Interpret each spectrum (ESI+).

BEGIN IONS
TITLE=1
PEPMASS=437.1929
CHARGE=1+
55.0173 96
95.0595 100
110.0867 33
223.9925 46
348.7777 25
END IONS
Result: Ion formula probably C24H30NaO6+. A better scan would help confirm this. Much of the strong signal is not assigned to this ion. tR 4.6 min.

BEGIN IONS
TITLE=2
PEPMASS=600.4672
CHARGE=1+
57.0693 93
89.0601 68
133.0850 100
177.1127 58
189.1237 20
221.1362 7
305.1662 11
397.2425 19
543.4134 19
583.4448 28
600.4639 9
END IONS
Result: Tentatively Polidocanol, CCCCCCCCCCCCOCCOCCOCCOCCOCCOCCOCCOCCOCCO or a related isomer (C30H62O10, [M+NH4]+). Likely class: Organooxygen compounds. Confidence 0.69. tR 4.6 min.
Structure candidates for C30H62O10 [M+NH4]+, most likely first: Polidocanol, CCCCCCCCCCCCOCCOCCOCCOCCOCCOCCOCCOCCOCCO 0.69 | something else 0.31
Fragment ions: m/z 600.4639 C30H66NO10+ precursor | m/z 177.1127 C8H17O4+ | m/z 133.0850 C6H13O3+ | m/z 89.0601 C4H9O2+ | m/z 57.0693 C4H9+

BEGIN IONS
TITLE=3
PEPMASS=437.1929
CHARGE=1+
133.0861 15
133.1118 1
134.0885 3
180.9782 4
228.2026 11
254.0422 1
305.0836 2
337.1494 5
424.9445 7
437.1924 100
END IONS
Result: Ion formula probably C24H30NaO6+. A better scan would help confirm this. tR 4.6 min.

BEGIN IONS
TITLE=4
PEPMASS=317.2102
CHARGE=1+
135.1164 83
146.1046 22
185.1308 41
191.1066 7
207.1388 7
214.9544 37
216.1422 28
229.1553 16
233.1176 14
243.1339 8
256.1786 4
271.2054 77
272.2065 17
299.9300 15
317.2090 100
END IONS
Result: Ion formula probably C20H29O3+. tR 4.6 min.

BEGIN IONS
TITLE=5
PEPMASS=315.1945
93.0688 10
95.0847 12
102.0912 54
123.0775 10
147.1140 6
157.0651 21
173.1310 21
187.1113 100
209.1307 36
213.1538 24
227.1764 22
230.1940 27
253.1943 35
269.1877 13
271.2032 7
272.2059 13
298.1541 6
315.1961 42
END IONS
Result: Ion formula C20H27O3+; adduct and structure open. A better scan would help confirm this. tR 4.6 min.

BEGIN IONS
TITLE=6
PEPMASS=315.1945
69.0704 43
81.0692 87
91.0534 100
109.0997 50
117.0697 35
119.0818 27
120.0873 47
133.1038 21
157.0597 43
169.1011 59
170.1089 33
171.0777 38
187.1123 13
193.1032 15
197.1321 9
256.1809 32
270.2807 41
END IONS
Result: Ion formula probably C20H27O3+. Confidence 0.89. tR 4.6 min.
Fragment ions: m/z 256.1809 C18H24O+• | m/z 197.1321 C15H17+ | m/z 187.1123 C13H15O+ | m/z 170.1089 C13H14+• | m/z 169.1011 C13H13+ | m/z 117.0697 C9H9+ | m/z 91.0534 C7H7+ | m/z 81.0692 C6H9+ | m/z 69.0704 C5H9+

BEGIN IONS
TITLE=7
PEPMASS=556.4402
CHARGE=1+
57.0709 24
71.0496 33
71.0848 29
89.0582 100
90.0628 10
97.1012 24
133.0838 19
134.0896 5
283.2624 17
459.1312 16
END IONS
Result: Ion formula C28H62NO9+; adduct and structure open. A better scan would help confirm this. tR 4.6 min.

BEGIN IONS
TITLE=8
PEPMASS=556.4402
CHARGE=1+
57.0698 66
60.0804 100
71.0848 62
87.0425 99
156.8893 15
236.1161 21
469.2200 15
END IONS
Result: Ion formula probably C32H62NO4S+. Confidence 0.72. tR 4.6 min.
Fragment ions: m/z 71.0848 C5H11+ | m/z 60.0804 C3H10N+ | m/z 57.0698 C4H9+

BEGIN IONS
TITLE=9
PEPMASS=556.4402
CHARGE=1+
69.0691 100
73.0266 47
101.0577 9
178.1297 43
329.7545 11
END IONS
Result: Ion formula C28H62NO9+; adduct and structure open. A better scan would help confirm this. Much of the strong signal is not assigned to this ion. tR 4.6 min.

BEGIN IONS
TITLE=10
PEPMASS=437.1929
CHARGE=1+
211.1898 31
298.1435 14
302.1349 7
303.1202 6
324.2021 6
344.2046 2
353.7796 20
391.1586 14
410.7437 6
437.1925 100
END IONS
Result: Ion formula probably C24H30NaO6+. A better scan would help confirm this. tR 4.6 min.

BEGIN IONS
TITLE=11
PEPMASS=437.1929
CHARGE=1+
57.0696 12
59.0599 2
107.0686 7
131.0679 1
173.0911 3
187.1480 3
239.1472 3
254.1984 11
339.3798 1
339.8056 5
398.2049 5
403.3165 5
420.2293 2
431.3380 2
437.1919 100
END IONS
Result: Ion formula probably C24H30NaO6+. A better scan would help confirm this. tR 4.7 min.

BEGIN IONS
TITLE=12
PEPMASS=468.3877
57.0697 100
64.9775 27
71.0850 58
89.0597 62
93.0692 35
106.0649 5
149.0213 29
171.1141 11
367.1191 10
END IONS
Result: C24H54NO7+; most likely C24H50O7 as [M+NH4]+. No structure assigned. Likely class: Organooxygen compounds. Confidence 0.88. tR 4.7 min.
Structure candidates for C24H50O7 [M+NH4]+, most likely first: Hexaethylene glycol monododecyl ether, CCCCCCCCCCCCOCCOCCOCCOCCOCCOCCO 0.54 | something else 0.46
Fragment ions: m/z 93.0692 C7H9+ | m/z 71.0850 C5H11+ | m/z 57.0697 C4H9+

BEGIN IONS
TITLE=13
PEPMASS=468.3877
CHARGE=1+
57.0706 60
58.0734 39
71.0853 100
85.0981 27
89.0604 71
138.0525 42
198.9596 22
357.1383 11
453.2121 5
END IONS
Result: Tentatively Hexaethylene glycol monododecyl ether, CCCCCCCCCCCCOCCOCCOCCOCCOCCOCCO or a related isomer (C24H50O7, [M+NH4]+). Likely class: Organooxygen compounds. Confidence 0.51. tR 4.7 min.
Structure candidates for C24H50O7 [M+NH4]+, most likely first: Hexaethylene glycol monododecyl ether, CCCCCCCCCCCCOCCOCCOCCOCCOCCOCCO 0.35 | something else 0.65
Fragment ions: m/z 71.0853 C5H11+ | m/z 57.0706 C4H9+

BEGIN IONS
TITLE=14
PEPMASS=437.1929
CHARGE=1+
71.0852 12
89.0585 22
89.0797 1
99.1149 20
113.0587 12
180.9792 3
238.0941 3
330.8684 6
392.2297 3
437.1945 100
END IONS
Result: Ion formula probably C24H30NaO6+. A better scan would help confirm this. tR 4.7 min.

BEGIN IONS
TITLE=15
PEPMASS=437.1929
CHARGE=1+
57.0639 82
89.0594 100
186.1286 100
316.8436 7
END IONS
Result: Ion formula probably C24H30NaO6+. A better scan would help confirm this. Much of the strong signal is not assigned to this ion. tR 4.7 min.

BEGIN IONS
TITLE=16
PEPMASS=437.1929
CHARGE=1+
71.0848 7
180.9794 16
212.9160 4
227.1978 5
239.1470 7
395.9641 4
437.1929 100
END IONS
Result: Ion formula probably C24H30NaO6+. A better scan would help confirm this. tR 4.8 min.

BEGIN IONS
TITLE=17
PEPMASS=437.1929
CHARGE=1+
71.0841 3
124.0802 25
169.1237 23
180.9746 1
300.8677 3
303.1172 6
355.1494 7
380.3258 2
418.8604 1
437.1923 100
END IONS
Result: Ion formula probably C24H30NaO6+. A better scan would help confirm this. tR 4.8 min.

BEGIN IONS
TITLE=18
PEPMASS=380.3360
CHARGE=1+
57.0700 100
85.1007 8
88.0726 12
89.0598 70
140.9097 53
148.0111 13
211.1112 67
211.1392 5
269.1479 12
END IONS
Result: Tentatively 3,6,9,12-Tetraoxatetracosan-1-ol, CCCCCCCCCCCCOCCOCCOCCOCCO or a related isomer (C20H42O5, [M+NH4]+). Confidence 0.57. tR 4.8 min.
Structure candidates for C20H42O5 [M+NH4]+, most likely first: 3,6,9,12-Tetraoxatetracosan-1-ol, CCCCCCCCCCCCOCCOCCOCCOCCO 0.57 | something else 0.43
Fragment ions: m/z 85.1007 C6H13+ | m/z 57.0700 C4H9+

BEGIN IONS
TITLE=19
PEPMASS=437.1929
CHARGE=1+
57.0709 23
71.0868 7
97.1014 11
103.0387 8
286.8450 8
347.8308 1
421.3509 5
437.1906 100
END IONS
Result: Ion formula probably C24H30NaO6+. A better scan would help confirm this. tR 4.8 min.

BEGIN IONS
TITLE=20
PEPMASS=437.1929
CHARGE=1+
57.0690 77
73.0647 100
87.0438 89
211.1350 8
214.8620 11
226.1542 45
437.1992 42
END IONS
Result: Ion formula probably C24H30NaO6+. A better scan would help confirm this. Confidence 0.72. tR 4.8 min.
Structure candidates for C24H30O6 [M+Na]+, most likely first: Eplerenone, COC(=O)C1CC2=CC(=O)CCC2(C)C23OC2CC2(C)C(CCC24CCC(=O)O4)C13 0.13 | something else 0.87
Fragment ions: m/z 87.0438 C4H7O2+ | m/z 73.0647 C4H9O+ | m/z 57.0690 C4H9+

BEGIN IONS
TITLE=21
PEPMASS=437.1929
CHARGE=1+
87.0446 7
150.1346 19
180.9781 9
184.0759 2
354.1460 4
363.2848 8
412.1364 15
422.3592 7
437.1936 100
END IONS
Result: Ion formula probably C24H30NaO6+. A better scan would help confirm this. tR 4.9 min.

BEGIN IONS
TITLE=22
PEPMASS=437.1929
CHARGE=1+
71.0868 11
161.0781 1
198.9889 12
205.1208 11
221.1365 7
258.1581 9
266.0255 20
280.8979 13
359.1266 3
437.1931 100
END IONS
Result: Ion formula probably C24H30NaO6+. A better scan would help confirm this. tR 5.0 min.

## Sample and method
Acquired on: 6545 Q-TOF LC/MS
Method: Agilent 6545 Q-TOF LC/MS
Run type: blank
Data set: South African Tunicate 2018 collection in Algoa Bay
